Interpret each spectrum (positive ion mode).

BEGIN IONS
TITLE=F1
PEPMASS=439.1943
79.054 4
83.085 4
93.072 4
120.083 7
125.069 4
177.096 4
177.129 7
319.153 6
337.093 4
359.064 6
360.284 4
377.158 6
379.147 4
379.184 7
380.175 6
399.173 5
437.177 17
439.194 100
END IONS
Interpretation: Ion formula probably C20H32NaO9+. This scan alone may not settle the call. Retention time: 4.3 min.

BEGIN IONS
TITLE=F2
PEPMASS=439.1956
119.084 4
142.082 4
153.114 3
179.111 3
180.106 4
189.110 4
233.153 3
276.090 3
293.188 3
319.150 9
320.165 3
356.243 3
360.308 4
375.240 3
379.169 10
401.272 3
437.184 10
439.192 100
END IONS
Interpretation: Ion formula probably C20H32NaO9+. This scan alone may not settle the call. Retention time: 4.3 min.

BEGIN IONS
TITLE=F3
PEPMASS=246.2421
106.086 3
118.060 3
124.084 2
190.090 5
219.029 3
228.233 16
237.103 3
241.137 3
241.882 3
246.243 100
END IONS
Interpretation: Ion formula probably C14H32NO2+. Retention time: 4.3 min.

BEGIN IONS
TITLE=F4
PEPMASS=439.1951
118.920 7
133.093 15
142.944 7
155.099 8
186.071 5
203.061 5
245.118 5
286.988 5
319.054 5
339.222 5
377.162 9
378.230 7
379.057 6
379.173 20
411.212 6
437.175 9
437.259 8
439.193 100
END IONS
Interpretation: Ion formula probably C20H32NaO9+. This scan alone may not settle the call. Retention time: 4.4 min.

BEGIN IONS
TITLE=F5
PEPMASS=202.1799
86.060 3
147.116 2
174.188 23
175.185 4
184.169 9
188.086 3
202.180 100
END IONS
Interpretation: Composition C11H24NO2+; not identified further. This scan alone may not settle the call. Retention time: 4.4 min.

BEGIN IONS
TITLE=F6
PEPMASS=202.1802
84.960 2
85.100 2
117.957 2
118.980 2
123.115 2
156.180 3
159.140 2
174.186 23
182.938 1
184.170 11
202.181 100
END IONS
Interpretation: Composition C11H24NO2+; not identified further. This scan alone may not settle the call. Retention time: 4.4 min.

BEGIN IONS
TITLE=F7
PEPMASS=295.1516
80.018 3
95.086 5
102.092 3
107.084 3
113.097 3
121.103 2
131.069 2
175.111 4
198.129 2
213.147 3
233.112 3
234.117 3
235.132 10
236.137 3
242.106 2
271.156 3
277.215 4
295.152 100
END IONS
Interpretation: Ion formula probably C14H24NaO5+. Retention time: 4.4 min.

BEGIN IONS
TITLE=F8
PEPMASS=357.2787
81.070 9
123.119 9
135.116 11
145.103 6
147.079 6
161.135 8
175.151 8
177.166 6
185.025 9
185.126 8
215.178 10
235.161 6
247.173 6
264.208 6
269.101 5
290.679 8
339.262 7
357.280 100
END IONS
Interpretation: Ion formula probably C24H37O2+. Retention time: 4.4 min.

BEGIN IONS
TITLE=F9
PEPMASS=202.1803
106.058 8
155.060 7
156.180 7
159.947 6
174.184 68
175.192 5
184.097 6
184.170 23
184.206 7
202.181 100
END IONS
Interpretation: Ion C11H24NO2+, likely [M+H]+ of C11H23NO2; structure open. This scan alone may not settle the call. (p = 0.88). Retention time: 4.4 min.
Fragment ions: 202.181 C11H24NO2+ precursor | 184.170 C11H22NO+ | 174.184 C10H24NO+

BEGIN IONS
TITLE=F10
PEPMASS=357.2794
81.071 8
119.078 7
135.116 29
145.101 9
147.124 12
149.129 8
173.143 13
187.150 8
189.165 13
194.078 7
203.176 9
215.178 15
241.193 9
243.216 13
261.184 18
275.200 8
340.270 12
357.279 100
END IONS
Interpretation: Ion formula probably C24H37O2+. Retention time: 4.4 min.

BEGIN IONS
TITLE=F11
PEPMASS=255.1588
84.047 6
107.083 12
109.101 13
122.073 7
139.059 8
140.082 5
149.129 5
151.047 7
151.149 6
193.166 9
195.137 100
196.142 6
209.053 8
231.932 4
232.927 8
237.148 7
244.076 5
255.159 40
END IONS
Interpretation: Ion formula probably C14H23O4+. (p = 0.70). Retention time: 4.5 min.
Fragment ions: 255.159 C14H23O4+ precursor | 237.148 C14H21O3+ | 195.137 C12H19O2+ | 109.101 C8H13+

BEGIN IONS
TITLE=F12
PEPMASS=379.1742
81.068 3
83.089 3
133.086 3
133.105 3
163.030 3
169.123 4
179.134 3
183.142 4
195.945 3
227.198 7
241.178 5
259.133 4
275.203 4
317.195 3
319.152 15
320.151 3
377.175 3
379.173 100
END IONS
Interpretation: Composition C18H28NaO7+; not identified further. This scan alone may not settle the call. Retention time: 4.5 min.

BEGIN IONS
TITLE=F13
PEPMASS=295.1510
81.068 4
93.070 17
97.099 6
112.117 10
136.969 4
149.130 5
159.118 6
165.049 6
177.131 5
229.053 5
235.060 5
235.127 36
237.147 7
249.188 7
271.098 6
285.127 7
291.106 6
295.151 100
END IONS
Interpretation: Ion formula probably C14H24NaO5+. This scan alone may not settle the call. Retention time: 4.5 min.

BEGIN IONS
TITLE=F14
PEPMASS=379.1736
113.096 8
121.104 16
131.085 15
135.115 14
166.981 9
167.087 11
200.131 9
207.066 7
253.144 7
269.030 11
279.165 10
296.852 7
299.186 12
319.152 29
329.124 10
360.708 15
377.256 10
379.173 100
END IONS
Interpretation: Ion formula probably C20H27O7+. This scan alone may not settle the call. Retention time: 4.6 min.

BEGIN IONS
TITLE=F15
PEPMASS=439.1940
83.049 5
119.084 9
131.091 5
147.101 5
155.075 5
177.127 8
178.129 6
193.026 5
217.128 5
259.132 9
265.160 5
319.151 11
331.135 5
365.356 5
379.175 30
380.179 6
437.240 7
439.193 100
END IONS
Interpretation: Ion formula probably C20H32NaO9+. Retention time: 4.6 min.

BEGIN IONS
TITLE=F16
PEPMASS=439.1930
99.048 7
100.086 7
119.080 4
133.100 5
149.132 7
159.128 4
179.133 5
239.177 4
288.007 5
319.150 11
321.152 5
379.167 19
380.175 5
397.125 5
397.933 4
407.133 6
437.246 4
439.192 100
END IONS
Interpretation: Composition C20H32NaO9+; not identified further. This scan alone may not settle the call. Retention time: 4.6 min.

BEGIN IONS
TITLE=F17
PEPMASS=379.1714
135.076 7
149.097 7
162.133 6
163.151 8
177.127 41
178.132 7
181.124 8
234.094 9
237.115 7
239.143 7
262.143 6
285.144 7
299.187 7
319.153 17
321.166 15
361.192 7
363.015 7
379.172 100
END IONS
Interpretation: Composition C18H28NaO7+; not identified further. This scan alone may not settle the call. Retention time: 4.6 min.

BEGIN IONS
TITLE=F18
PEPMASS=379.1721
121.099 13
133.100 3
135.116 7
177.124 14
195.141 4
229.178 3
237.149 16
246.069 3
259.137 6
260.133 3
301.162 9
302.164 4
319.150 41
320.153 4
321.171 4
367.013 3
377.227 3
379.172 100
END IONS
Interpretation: Ion formula probably C18H28NaO7+. (p = 0.61). Retention time: 4.6 min.
Fragment ions: 379.172 C18H28NaO7+ precursor | 321.171 C18H25O5+ | 319.150 C16H24NaO5+ | 237.149 C14H21O3+ | 135.116 C10H15+

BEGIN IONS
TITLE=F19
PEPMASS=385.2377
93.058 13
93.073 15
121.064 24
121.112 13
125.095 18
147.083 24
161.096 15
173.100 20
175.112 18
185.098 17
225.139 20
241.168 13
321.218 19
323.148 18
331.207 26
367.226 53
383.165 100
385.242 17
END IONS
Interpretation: Ion formula probably C24H33O4+. Much of the strong signal is not assigned to this ion. Retention time: 4.6 min.

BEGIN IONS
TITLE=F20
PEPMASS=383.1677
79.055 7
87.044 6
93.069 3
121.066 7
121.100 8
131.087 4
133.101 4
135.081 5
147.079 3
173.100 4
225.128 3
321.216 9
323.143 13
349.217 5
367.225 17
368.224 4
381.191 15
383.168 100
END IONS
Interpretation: Ion C17H28NaO8+, likely [M+Na]+ of C17H28O8; structure open. Retention time: 4.6 min.

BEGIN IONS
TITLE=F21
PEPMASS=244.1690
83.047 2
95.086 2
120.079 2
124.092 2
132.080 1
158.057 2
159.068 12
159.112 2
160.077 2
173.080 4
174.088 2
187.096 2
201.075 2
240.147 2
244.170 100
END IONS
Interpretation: Ion C16H22NO+, likely [M+H]+ of C16H21NO; structure open. Retention time: 4.6 min.

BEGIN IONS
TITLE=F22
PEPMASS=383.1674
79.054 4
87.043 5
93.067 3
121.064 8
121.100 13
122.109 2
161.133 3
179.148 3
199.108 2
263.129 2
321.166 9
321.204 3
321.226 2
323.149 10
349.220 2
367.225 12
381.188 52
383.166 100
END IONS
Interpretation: Ion formula probably C17H28NaO8+. Retention time: 4.6 min.

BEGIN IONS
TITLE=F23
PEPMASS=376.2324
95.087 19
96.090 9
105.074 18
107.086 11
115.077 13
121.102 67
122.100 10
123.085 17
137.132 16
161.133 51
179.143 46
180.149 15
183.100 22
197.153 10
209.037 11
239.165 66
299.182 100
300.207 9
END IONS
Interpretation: Composition C18H34NO7+; not identified further. This scan alone may not settle the call. Retention time: 4.7 min.

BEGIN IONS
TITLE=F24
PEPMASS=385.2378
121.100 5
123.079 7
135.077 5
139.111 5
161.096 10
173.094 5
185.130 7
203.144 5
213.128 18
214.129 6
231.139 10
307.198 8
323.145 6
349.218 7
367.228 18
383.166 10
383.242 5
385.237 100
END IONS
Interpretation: Composition C24H33O4+; not identified further. Retention time: 4.7 min.

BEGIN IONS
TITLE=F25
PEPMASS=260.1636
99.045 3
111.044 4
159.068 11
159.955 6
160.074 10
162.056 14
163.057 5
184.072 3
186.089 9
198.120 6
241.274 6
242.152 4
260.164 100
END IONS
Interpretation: Ion C16H22NO2+, likely [M+H]+ of C16H21NO2; structure open. (p = 0.81). Retention time: 4.7 min.
Fragment ions: 260.164 C16H22NO2+ precursor | 242.152 C16H20NO+ | 162.056 C9H8NO2+ | 160.074 C10H10NO+ | 159.068 C10H9NO+• | 111.044 C6H7O2+ | 99.045 C5H7O2+
Chance of each structure for C16H21NO2 [M+H]+: 2-heptyl-3-hydroxy-3H-quinolin-4-one, CCCCCCCC1=Nc2ccccc2C(=O)C1O: 0.11 | 3-methyl-1-(2-methylquinolin-8-yl)oxypentan-2-ol, CCC(C)C(O)COc1cccc2ccc(C)nc12: 0.04 | none of these: 0.85

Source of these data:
Organism or sample type: Homo sapiens
MS platform: maXis
Study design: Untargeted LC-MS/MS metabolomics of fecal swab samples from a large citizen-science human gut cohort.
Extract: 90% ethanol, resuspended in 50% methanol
Material: feces
Clinical group: healthy
Study: AmericanGut3K dataset
Accession: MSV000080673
